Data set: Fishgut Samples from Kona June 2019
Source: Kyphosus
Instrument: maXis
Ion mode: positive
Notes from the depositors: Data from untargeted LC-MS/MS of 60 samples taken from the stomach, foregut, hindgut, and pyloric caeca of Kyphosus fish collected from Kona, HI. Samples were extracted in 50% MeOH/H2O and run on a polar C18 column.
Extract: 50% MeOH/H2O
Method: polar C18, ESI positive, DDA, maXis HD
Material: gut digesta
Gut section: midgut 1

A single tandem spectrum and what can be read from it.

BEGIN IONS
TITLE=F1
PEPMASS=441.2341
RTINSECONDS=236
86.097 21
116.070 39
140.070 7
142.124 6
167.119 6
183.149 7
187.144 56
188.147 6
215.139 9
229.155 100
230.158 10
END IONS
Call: Assigned ions: 229.155 C11H21N2O3+, 187.144 C9H19N2O2+, 116.070 C5H10NO2+, 86.097 C5H12N+. Ion formula probably C20H33N4O7+. Confidence 0.54.
